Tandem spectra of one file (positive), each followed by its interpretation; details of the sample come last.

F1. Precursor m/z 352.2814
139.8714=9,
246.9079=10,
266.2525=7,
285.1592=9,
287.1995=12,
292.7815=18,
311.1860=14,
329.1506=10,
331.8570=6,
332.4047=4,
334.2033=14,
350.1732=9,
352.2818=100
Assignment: Tentative composition C19H39NNaO3+. Another ion of the same compound would help confirm this. tR 5.3 min.

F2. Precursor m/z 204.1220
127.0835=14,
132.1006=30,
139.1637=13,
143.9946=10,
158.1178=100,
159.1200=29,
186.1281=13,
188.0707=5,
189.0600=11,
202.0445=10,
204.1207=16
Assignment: Tentative composition C9H18NO4+. This scan alone may not settle the call. (p = 0.84). tR 2.8 min.
Assigned peaks: m/z 132.1006 C6H14NO2+ (loss of C3H4O2) | m/z 158.1178 C8H16NO2+ (loss of CH2O2) | m/z 204.1207 C9H18NO4+ precursor

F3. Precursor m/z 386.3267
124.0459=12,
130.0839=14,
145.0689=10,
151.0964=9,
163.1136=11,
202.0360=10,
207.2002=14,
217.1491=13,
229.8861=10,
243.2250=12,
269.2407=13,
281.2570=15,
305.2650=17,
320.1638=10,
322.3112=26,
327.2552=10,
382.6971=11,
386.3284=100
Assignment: Tentative composition C22H44NO4+. tR 5.9 min.

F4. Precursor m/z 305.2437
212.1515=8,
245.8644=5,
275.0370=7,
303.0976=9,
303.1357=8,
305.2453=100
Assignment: Tentative composition C18H34NaO2+. Another ion of the same compound would help confirm this. tR 8.6 min.

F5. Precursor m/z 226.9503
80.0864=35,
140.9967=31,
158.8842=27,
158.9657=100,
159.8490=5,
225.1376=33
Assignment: Likely salt cluster ion: C3HO4F3Na3+. This scan alone may not settle the call. (p = 0.94). tR 9.2 min.

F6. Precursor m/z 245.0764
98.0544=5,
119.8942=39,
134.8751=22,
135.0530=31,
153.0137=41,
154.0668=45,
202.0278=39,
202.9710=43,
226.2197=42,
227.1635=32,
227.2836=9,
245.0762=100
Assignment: Tentative composition C12H14NaO4+. Another ion of the same compound would help confirm this. Some main peaks are unassigned, so the spectrum may be mixed. tR 4.8 min.

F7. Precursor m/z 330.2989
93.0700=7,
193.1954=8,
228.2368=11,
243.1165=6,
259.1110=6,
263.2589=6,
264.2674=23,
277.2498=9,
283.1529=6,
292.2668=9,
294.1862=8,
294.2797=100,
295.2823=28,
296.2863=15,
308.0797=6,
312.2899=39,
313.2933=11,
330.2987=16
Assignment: Tentative composition C19H40NO3+. (p = 0.83). tR 5.3 min.
Assigned peaks: m/z 93.0700 C7H9+ | m/z 264.2674 C18H34N+ (loss of CH6O3) | m/z 277.2498 C19H33O+ (loss of 2 H2O + NH3) | m/z 294.2797 C19H36NO+ (loss of 2 H2O) | m/z 312.2899 C19H38NO2+ (loss of H2O) | m/z 330.2987 C19H40NO3+ precursor

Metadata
Species: Homo sapiens
Mass spectrometer: maXis
Preparation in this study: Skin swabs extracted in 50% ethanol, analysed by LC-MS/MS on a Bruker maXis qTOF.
This injection: time: day 1; material: facial skin swab
Dataset: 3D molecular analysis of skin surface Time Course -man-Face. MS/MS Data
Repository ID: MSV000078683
